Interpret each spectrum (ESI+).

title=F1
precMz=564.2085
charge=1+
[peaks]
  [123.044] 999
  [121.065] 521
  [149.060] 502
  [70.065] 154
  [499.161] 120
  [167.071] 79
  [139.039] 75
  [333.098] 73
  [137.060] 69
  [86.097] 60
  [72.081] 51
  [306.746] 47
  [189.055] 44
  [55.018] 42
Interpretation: Candidate ion formulas, none certain: C27H34NO12+ (score 0.84, explains 93%). If C27H34NO12+: fragments: 499.161 C26H27O10+, 333.098 C17H17O7+, 189.055 C11H9O3+, 167.071 C9H11O3+, 149.060 C9H9O2+, 139.039 C7H7O3+, 137.060 C8H9O2+, 123.044 C7H7O2+, 121.065 C8H9O+, 55.018 C3H3O+. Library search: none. tR 3.6 min.

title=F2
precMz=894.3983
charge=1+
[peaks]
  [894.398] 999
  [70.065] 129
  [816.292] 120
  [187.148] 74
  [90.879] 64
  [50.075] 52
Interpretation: Ion formula C37H61KN9O14+; adduct and structure open. Another ion of the same compound would help confirm this. tR 3.9 min.

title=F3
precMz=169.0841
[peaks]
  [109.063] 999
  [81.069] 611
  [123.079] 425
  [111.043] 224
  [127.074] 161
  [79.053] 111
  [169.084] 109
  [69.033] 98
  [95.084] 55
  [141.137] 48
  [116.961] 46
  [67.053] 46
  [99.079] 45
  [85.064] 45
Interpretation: Neutral losses: C2H2O to 127.074, CH2O2 to 123.079, C2H4O2 to 109.063. Formula: undetermined. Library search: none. tR 4.5 min.

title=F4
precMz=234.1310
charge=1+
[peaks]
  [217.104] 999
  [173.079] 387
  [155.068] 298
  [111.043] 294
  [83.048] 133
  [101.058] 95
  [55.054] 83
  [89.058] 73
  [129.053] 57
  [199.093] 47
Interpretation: Neutral losses: NH3 to 217.104. By mass alone: 55.054 C4H7+. Formula: undetermined. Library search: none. tR 4.5 min.

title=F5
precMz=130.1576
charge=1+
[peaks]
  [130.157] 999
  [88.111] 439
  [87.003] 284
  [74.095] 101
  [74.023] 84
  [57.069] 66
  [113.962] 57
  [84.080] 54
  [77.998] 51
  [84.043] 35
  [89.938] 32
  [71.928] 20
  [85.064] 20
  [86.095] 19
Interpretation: Neutral losses: C3H6 to 88.111, C4H8 to 74.095. By mass alone: 57.069 C4H9+. Formula: undetermined. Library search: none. tR 4.5 min.

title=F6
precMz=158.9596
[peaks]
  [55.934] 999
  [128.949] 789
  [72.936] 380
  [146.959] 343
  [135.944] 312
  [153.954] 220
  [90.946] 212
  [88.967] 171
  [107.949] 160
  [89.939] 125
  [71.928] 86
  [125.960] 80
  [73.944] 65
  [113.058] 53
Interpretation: Likely inorganic or metal-containing ion. (p = 0.80). tR 4.5 min.

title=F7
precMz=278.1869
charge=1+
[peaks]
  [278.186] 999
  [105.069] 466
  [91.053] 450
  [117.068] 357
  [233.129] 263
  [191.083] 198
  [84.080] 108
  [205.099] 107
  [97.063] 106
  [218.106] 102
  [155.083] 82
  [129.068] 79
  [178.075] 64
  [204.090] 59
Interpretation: Neutral losses: C2H7N to 233.129. Formula: undetermined. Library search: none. tR 4.6 min.

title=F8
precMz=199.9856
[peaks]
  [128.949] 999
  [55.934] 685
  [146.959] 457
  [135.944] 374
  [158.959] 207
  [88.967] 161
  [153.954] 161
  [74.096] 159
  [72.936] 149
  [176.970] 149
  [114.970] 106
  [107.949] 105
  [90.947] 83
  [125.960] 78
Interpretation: Likely inorganic or metal-containing ion. (p = 0.80). tR 4.6 min.

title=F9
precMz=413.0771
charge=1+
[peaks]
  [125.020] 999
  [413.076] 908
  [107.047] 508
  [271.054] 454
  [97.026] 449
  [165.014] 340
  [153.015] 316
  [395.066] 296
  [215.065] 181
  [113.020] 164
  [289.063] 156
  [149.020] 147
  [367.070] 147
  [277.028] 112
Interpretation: Neutral losses: H2O to 395.066, CH2O2 to 367.070. Formula: undetermined. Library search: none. tR 4.6 min.

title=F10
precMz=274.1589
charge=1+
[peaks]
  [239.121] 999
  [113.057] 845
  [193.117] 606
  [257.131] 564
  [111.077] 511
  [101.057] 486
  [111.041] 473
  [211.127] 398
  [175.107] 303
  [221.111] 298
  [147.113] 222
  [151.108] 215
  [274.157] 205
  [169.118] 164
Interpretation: Neutral losses: H2O + NH3 to 239.121. By mass alone: 151.108 C5H15N2O3+, 147.113 C6H15N2O2+. Formula: undetermined. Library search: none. tR 4.7 min.

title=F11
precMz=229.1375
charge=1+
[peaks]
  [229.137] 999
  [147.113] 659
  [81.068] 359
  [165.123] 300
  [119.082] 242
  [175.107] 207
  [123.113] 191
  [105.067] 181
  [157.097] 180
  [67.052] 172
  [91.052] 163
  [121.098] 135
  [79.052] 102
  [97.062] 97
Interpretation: By mass alone: 165.123 C6H17N2O3+. Formula: undetermined. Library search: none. tR 4.7 min.

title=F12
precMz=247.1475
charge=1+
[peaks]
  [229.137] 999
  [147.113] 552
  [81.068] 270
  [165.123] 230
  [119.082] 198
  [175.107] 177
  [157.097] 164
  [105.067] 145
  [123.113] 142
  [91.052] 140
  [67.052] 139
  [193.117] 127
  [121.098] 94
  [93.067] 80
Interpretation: Neutral losses: H2O to 229.137, 3 H2O to 193.117. By mass alone: 147.113 C6H15N2O2+. Candidate ion formulas, none certain: C11H23N2O2S+ (score 0.13, explains 39%). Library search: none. tR 4.7 min.

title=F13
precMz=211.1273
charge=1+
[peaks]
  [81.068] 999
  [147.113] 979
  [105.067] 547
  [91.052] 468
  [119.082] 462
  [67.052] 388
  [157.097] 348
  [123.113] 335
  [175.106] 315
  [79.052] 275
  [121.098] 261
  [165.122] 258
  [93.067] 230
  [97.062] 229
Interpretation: Neutral losses: 2 H2O to 175.106, CH2O2 to 165.122. By mass alone: 147.113 C6H15N2O2+. Formula: undetermined. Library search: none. tR 4.7 min.

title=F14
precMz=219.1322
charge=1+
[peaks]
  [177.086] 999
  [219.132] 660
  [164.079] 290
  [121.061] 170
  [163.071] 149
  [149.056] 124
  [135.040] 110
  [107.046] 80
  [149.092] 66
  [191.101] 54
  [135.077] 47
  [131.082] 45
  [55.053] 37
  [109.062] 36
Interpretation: Neutral losses: C3H6 to 177.086. By mass alone: 149.092 C5H13N2O3+. Formula: undetermined. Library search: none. tR 4.7 min.

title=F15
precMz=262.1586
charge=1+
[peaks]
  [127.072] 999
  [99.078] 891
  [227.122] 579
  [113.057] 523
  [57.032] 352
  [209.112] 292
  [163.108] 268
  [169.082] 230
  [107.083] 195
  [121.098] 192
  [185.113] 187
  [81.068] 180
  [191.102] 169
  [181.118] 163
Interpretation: Neutral losses: H2O + NH3 to 227.122. Formula: undetermined. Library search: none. tR 4.7 min.

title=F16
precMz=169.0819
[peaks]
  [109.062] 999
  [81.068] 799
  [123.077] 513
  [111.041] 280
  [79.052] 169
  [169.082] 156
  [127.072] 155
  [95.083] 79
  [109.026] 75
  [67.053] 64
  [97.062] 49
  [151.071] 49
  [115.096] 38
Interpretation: Neutral losses: C2H2O to 127.072, CH2O2 to 123.077. Formula: undetermined. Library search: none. tR 4.8 min.

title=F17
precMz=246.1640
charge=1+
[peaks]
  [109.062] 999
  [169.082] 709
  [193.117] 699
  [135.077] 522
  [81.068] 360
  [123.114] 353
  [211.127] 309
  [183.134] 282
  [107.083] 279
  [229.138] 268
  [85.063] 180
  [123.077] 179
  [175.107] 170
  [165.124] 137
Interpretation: Neutral losses: NH3 to 229.138, H2O + NH3 to 211.127. Formula: undetermined. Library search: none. tR 4.8 min.

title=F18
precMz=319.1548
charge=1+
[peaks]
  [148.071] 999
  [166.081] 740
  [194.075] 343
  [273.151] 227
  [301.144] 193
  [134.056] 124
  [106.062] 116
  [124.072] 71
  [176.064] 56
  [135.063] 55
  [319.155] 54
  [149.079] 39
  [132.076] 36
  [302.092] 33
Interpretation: Neutral losses: H2O to 301.144. Formula: undetermined. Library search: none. tR 4.8 min.

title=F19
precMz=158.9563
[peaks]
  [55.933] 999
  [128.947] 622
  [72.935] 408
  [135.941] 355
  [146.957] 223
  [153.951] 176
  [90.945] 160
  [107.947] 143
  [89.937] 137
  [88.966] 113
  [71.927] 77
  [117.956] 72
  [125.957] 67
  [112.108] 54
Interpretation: Likely inorganic or metal-containing ion. (p = 0.80). tR 4.8 min.

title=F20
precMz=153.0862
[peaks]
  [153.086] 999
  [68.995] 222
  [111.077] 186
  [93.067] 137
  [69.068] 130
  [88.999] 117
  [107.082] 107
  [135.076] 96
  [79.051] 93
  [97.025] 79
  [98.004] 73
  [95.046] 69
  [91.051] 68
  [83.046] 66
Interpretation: Neutral losses: H2O to 135.076, C2H2O to 111.077. Formula: undetermined. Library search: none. tR 4.8 min.

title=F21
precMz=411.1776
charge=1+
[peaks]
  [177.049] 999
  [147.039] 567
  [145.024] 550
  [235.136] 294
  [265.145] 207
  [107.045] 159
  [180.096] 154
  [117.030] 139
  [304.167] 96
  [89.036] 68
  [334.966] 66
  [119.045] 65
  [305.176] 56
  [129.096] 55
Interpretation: Formula: undetermined. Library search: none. tR 4.9 min.

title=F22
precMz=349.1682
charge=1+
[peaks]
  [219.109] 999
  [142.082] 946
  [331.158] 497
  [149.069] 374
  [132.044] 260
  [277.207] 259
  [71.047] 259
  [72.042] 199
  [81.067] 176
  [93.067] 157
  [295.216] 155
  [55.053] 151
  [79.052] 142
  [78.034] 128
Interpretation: Neutral losses: H2O to 331.158. By mass alone: 78.034 C5H4N+. Formula: undetermined. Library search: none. tR 4.9 min.

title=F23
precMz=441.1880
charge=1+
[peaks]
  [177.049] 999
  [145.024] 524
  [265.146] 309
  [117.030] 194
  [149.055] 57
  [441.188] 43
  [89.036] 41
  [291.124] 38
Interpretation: Formula: undetermined. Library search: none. tR 4.9 min.

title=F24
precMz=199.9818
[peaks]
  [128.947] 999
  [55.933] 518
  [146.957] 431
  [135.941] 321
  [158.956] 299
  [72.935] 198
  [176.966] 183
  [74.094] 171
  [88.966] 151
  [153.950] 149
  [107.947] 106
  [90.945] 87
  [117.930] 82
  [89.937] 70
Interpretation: Likely inorganic or metal-containing ion. (p = 0.80). tR 4.9 min.

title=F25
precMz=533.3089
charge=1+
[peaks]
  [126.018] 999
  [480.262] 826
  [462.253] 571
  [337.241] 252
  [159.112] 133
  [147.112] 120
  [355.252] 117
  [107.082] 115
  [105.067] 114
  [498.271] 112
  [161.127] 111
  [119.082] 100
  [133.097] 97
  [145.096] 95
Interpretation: Neutral losses: H2O + NH3 to 498.271. By mass alone: 147.112 C6H15N2O2+, 133.097 C5H13N2O2+, 126.018 C5H4NO3+, 119.082 C4H11N2O2+. Candidate ion formulas, none certain: C26H41N6O6+ (score 0.22, explains 90%). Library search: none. tR 5.0 min.

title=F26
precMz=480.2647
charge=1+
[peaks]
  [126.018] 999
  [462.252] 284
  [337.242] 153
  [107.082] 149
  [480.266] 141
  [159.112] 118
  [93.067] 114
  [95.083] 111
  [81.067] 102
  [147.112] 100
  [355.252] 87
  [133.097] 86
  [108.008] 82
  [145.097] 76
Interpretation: Neutral losses: H2O to 462.252. By mass alone: 147.112 C6H15N2O2+, 145.097 C6H13N2O2+, 133.097 C5H13N2O2+, 126.018 C5H4NO3+. Formula: undetermined. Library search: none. tR 5.1 min.

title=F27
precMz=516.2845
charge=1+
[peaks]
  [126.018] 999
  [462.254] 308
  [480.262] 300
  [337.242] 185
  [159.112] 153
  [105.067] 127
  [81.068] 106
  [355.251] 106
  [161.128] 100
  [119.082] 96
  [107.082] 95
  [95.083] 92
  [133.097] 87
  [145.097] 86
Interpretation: Neutral losses: 2 H2O to 480.262, 3 H2O to 462.254. By mass alone: 145.097 C6H13N2O2+, 133.097 C5H13N2O2+, 126.018 C5H4NO3+. Formula: undetermined. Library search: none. tR 5.1 min.

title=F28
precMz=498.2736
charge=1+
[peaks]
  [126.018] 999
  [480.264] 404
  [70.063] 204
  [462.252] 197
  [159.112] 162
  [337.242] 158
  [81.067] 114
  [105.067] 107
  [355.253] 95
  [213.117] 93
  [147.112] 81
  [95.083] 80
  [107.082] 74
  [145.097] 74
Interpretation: Neutral losses: H2O to 480.264, 2 H2O to 462.252. By mass alone: 147.112 C6H15N2O2+, 145.097 C6H13N2O2+, 126.018 C5H4NO3+. Candidate ion formulas, none certain: C29H37N3NaO3+ (score 0.11, explains 86%). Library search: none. tR 5.1 min.

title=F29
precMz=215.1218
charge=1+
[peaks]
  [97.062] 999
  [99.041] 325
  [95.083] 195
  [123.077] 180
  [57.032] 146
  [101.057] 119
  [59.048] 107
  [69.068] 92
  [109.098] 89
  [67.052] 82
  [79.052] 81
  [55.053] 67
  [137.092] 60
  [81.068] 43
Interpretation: Tentative composition C10H19N2OS+. Another ion of the same compound would help confirm this. Some main peaks are unassigned, so the spectrum may be mixed. tR 5.1 min.

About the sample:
Sample origin: Mus musculus
Instrument: Q Exactive
Data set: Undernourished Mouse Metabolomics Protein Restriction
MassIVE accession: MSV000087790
